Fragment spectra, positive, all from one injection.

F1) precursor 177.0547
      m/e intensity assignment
  149.023       100 C8H5O3+
  101.060        11
  159.080        11
  131.086         7
  146.962         6
  117.070         4
  177.055         4 precursor
  159.117         3
  153.956         3
  159.138         3
  121.101         3
   59.049         3
   81.070         3
  117.055         2
  167.034         2
  115.075         2
   95.086         2
  128.951         2
  107.086         2
Tentatively Monoethyl phthalate, CCOC(=O)c1ccccc1C(=O)O or a related isomer (C10H10O4, [M+H-H2O]+). Estimated probability 0.61. Observed at 596 s.
Ranked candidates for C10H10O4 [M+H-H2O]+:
  Monoethyl phthalate, CCOC(=O)c1ccccc1C(=O)O: 0.27
  other: 0.73

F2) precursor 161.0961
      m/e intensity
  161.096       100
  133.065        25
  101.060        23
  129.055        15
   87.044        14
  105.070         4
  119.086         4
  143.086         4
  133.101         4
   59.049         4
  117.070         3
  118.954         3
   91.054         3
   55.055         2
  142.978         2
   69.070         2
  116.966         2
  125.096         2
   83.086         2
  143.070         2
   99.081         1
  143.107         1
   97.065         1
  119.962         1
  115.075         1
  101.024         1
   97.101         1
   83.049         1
The ion is C11H13O+. Observed at 597 s.

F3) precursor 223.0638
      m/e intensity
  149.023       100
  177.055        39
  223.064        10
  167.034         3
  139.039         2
Reads as calcium adduct ion (CaC10H15O3+). Estimated probability 0.57. Observed at 597 s.

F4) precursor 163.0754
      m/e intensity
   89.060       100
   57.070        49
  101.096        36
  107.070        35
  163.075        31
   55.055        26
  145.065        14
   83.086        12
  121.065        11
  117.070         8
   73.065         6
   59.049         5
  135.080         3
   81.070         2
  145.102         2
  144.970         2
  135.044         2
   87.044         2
The ion is C10H11O2+. Observed at 598 s.

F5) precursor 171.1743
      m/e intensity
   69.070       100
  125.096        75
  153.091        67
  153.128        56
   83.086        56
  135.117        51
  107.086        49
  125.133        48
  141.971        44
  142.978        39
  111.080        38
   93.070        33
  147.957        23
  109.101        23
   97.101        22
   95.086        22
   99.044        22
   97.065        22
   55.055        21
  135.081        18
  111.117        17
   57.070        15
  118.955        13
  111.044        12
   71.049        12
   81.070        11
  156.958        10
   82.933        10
Likely formula C11H22O ([M+H]+, ion C11H23O+). Much of the strong signal is not assigned to this ion. Observed at 598 s.

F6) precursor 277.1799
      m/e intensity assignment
  277.180       100 precursor
  235.169        70 C15H23O2+
  259.025        12
  157.049         9
   57.070         5   C4H9+
  221.220         5
  126.113         4
Tentative composition C17H25O3+. Estimated probability 0.85. Observed at 598 s.
Ranked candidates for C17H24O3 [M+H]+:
  (2,6-ditert-butyl-4-formylphenyl) acetate, CC(=O)Oc1c(C(C)(C)C)cc(C=O)cc1C(C)(C)C: 0.14
  other: 0.86

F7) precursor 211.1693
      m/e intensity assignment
  105.034       100
  211.169        70 precursor
  109.101        35  C8H13+
   95.086        29  C7H11+
  123.117        17  C9H15+
  165.091        16
  175.148        15 C13H19+
  142.061        14
   69.070        13   C5H9+
   81.070        13   C6H9+
  133.102        13 C10H13+
  141.091        12 C8H13O2+
   91.054        12   C7H7+
  151.112        12 C10H15O+
  193.159        12 C13H21O+
  165.164        11 C12H21+
  193.123        11
  137.096        11 C9H13O+
  127.076        10 C7H11O2+
  165.128        10 C11H17O+
  123.081        10 C8H11O+
  135.117         9 C10H15+
   95.049         9  C6H7O+
  147.117         9 C11H15+
  149.060         9
   83.086         9  C6H11+
  155.107         8 C9H15O2+
   97.101         7  C7H13+
The ion is C13H23O2+. Estimated probability 1.00. Observed at 601 s.

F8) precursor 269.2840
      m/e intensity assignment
   97.101       100  C7H13+
  111.117        75  C8H15+
   83.086        74  C6H11+
   69.070        66   C5H9+
  225.053        64
  218.951        54
  246.067        43
   57.070        42   C4H9+
   81.070        34   C6H9+
   85.101        33  C6H13+
  109.101        32  C8H13+
  125.133        31  C9H17+
   95.086        27  C7H11+
  206.998        27
   97.964        26
  219.212        26
  247.973        25
  225.008        24
  251.089        22
  166.807        22
  165.044        22
  144.852        21
  139.111        21
  249.043        21
  136.933        19
A weak lead: FOH 18:1, C18H36O, [M+H]+. Estimated probability 0.53. Observed at 601 s.

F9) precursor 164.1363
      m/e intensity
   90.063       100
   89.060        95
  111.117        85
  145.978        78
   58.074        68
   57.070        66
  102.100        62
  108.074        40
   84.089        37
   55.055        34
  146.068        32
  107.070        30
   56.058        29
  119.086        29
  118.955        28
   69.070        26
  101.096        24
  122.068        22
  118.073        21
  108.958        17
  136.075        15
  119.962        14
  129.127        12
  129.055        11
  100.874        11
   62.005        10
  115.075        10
Precursor loses C4H8 to 108.074. Observed at 602 s.

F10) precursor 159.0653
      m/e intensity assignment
  159.065       100 precursor
   95.086        92
   89.060        53 C4H9O2+
  141.091        51
   57.034        44  C3H5O+
   81.070        38   C6H9+
  113.096        37
  103.075        27 C5H11O2+
  123.080        27
  146.961        21
   71.049        19  C4H7O+
   99.044        19 C5H7O2+
  131.086        18
   99.081        18
   57.070        18   C4H9+
  116.966        17
  117.055        17 C5H9O3+
   71.086        16  C5H11+
   97.065        14  C6H9O+
  153.956        13
  141.128        13
   69.070        12   C5H9+
  117.070        12
  123.117        11
   55.055        11   C4H7+
   67.054        10   C5H7+
  113.060        10 C6H9O2+
  141.055        10 C7H9O3+
Likely formula C7H10O4 ([M+H]+, ion C7H11O4+). Estimated probability 0.84. Observed at 603 s.

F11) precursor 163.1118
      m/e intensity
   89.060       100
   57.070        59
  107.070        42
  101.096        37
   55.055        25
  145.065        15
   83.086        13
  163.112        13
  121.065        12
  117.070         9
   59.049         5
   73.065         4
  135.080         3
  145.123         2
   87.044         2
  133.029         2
The ion is C11H15O+. Observed at 604 s.

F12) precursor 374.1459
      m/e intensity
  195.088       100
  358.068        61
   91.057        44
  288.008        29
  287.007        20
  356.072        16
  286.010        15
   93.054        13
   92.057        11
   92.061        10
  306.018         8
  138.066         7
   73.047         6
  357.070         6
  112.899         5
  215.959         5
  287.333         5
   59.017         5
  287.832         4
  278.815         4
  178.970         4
By mass alone: 138.066 C6H8N3O+, 93.054 C3H9O3+. Observed at 606 s.

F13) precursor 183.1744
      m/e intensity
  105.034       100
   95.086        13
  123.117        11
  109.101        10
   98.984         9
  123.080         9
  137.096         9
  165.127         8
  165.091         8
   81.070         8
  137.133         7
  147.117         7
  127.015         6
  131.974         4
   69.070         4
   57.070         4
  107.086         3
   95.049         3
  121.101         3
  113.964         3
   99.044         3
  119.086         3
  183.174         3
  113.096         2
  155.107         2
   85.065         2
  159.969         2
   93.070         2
Likely formula C12H22O ([M+H]+, ion C12H23O+). Much of the strong signal is not assigned to this ion. Observed at 612 s.

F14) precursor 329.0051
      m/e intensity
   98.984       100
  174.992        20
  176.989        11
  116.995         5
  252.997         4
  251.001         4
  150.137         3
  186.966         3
Tentative composition C9H19Cl3O4P+. Likely class: Organic phosphoric acids and derivatives. What was isolated is the M+2 isotope of that ion. Estimated probability 0.85. Observed at 615 s.

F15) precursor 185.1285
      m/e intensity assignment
  125.096       100 C8H13O+
  167.107        40
  107.086        37  C8H11+
   69.070        36   C5H9+
  139.112        34
  121.101        32
   83.086        31  C6H11+
  149.133        27
  167.143        22
   97.101        21  C7H13+
  149.096        20
  161.973        14
   55.055        13   C4H7+
   97.065        12  C6H9O+
  123.117        11
  109.101        11  C8H13+
  111.080        11 C7H11O+
   93.070        10   C7H9+
  109.065        10  C7H9O+
  185.129        10 precursor
   81.070         9   C6H9+
   95.086         9  C7H11+
   71.049         9  C4H7O+
   57.070         8   C4H9+
  117.980         8
   85.065         8  C5H9O+
  125.060         7 C7H9O2+
  111.117         7  C8H15+
Likely formula C9H16N2O2 ([M+H]+, ion C9H17N2O2+). Estimated probability 0.77. Observed at 617 s.

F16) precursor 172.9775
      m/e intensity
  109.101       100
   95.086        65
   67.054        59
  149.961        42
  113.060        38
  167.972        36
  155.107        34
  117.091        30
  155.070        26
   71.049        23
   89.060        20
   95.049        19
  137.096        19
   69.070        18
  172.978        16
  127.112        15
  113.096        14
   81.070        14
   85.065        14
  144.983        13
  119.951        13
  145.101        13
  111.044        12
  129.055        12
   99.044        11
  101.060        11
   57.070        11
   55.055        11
Precursor loses CO to 144.983. Observed at 617 s.

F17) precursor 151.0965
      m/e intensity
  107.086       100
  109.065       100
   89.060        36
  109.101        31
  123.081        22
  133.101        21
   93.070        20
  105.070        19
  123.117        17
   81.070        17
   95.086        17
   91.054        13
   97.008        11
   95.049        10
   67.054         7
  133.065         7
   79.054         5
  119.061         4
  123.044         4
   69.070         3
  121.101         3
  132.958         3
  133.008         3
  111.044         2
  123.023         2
Likely formula C6H14O4 ([M+H]+, ion C6H15O4+). Much of the strong signal is not assigned to this ion. Observed at 631 s.

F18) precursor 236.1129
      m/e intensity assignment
  159.065       100 C7H11O4+
  217.790        21
  180.110        15
  101.060        14 C5H9O2+
  189.894         7
  140.904         6
   75.958         5
   85.034         5
   71.906         5
   67.080         5
   62.056         4
Tentative composition C9H18NO6+. This scan alone may not settle the call. Estimated probability 0.78. Observed at 631 s.
Ranked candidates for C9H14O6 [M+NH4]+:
  triacetin, CC(=O)OCC(COC(C)=O)OC(C)=O: 0.24
  other: 0.76

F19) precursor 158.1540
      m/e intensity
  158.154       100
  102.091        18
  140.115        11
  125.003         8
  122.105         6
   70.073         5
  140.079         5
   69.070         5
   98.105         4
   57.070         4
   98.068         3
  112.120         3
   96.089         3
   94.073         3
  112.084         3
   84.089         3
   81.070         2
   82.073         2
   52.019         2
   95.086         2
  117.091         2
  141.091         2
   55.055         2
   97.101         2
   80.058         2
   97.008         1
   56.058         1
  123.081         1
Likely formula C9H19NO ([M+H]+, ion C9H20NO+). Observed at 632 s.

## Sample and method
Instrument: Q Exactive HF
Study design: Interlaboratory comparison of LC-MS/MS analysis of marine dissolved organic matter (DOM) and an algae extract. Samples include an algae extract, a marine DOM sample, and mixtures of the two at different ratios, with QC mix and water blanks.
Preparation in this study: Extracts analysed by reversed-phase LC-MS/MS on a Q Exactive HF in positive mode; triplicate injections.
Sample metadata: run type: pooled QC; method: positive mode LC-MS/MS, Q Exactive HF
Data set: DOM Interlab-LCMS 2021 - Lab24
